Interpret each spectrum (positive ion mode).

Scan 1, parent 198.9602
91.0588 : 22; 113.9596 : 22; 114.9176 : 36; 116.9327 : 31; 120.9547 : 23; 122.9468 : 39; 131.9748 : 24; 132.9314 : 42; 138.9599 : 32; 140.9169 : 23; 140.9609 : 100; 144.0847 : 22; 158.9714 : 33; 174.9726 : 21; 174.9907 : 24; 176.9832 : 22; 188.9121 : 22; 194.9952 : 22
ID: Likely inorganic or metal-containing ion. RT 801 s.

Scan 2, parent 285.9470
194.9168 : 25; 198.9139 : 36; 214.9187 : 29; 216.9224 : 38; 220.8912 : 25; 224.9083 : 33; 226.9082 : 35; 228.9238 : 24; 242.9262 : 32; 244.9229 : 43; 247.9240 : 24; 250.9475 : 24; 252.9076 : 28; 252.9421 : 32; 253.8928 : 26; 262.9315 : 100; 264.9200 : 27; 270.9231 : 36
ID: Likely inorganic or metal-containing ion. RT 803 s.

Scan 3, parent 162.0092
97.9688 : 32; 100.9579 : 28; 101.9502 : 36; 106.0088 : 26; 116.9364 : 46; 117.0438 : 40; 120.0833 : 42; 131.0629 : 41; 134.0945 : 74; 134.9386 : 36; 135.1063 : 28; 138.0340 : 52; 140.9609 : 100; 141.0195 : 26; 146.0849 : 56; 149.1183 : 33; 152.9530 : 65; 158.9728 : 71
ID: Unknown. RT 804 s.

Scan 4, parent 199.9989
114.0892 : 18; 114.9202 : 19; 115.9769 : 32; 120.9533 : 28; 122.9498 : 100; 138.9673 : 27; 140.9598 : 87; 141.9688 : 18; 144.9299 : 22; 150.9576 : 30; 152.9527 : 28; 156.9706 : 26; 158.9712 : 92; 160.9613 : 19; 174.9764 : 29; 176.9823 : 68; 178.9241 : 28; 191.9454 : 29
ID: Likely inorganic or metal-containing ion. RT 805 s.

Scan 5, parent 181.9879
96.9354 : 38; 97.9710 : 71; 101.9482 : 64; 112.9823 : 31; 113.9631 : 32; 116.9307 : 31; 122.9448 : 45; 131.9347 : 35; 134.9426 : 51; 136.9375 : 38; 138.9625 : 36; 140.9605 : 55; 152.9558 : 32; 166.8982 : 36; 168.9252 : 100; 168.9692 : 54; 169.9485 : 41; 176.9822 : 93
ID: Likely inorganic or metal-containing ion. RT 805 s.

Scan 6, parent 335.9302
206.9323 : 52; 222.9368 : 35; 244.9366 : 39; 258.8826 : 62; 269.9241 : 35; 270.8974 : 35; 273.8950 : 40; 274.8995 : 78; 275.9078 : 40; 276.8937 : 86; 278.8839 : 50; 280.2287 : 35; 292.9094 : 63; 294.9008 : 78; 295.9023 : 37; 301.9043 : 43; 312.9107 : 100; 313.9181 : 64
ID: Likely inorganic or metal-containing ion. RT 805 s.

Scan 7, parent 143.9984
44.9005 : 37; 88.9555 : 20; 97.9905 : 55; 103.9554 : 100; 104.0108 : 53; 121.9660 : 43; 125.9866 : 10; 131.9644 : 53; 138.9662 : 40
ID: Likely inorganic or metal-containing ion. RT 807 s.

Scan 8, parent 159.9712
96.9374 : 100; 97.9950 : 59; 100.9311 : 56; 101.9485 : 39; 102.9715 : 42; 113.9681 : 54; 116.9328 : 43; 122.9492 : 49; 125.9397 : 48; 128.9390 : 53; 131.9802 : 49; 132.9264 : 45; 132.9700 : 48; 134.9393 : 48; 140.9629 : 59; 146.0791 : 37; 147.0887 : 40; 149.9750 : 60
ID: Likely inorganic or metal-containing ion. RT 809 s.

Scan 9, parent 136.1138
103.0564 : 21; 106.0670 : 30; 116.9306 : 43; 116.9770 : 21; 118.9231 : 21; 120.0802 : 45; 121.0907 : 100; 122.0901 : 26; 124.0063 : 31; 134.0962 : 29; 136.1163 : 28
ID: Ion formula C9H14N+; adduct and structure open. This scan alone may not settle the call. Much of the strong signal is not assigned to this ion. RT 810 s.

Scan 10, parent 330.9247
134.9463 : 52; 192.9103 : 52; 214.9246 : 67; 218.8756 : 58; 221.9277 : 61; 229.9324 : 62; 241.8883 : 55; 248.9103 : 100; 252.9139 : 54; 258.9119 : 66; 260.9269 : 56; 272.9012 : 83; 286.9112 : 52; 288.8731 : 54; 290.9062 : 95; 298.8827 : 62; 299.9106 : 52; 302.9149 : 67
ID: Likely inorganic or metal-containing ion. RT 812 s.

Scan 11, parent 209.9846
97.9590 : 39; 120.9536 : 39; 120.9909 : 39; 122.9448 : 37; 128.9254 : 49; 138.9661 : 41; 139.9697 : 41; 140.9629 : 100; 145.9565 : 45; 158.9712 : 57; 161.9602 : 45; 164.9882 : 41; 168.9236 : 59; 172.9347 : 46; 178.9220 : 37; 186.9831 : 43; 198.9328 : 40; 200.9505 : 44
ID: Likely inorganic or metal-containing ion. RT 813 s.

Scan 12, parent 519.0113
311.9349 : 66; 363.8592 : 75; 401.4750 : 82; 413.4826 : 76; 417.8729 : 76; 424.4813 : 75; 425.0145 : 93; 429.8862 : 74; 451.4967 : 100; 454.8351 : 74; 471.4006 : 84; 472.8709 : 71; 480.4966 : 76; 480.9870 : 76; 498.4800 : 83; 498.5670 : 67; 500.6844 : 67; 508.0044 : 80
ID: Likely inorganic or metal-containing ion. RT 813 s.

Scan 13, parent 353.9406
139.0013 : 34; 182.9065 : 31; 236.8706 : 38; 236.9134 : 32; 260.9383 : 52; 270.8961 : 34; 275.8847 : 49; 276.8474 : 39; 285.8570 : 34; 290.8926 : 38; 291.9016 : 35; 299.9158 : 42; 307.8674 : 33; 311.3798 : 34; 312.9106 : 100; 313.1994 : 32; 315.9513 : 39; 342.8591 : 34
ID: Likely inorganic or metal-containing ion. RT 814 s.

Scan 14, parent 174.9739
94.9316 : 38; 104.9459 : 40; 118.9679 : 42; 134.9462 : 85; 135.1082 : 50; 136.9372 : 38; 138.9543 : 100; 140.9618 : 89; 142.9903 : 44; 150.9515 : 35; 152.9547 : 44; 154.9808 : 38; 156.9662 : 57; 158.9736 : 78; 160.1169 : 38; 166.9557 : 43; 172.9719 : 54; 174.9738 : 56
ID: Likely inorganic or metal-containing ion. RT 829 s.

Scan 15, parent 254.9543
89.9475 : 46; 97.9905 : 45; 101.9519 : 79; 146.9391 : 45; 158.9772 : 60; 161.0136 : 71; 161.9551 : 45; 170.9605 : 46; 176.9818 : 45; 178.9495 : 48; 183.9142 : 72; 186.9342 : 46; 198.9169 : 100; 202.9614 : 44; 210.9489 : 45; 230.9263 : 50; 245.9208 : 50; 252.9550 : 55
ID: Likely inorganic or metal-containing ion. RT 831 s.

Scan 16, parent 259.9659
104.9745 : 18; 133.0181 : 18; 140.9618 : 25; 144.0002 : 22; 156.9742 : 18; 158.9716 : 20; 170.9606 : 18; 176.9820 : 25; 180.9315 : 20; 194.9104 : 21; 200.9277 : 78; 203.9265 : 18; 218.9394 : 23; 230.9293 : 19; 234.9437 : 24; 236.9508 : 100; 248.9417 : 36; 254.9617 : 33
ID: Likely inorganic or metal-containing ion. RT 839 s.

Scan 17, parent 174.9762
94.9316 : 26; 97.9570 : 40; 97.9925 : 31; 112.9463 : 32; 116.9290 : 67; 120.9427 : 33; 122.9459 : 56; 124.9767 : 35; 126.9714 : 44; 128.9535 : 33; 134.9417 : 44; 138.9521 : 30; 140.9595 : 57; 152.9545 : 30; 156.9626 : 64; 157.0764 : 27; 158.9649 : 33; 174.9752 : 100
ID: Likely inorganic or metal-containing ion. RT 840 s.

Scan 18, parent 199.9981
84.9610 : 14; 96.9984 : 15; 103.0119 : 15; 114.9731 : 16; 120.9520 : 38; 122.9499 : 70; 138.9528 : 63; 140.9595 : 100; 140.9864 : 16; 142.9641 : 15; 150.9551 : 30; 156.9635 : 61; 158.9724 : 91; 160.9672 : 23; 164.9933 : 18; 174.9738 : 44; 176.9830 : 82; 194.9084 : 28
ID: Likely inorganic or metal-containing ion. RT 841 s.

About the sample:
Organism: Homo sapiens
Instrument: maXis
Preparation in this study: Mucus samples analysed by UPLC-MS/MS on a maXis QTOF instrument.
Material: sinus mucus
Study: CF sinusitis samples
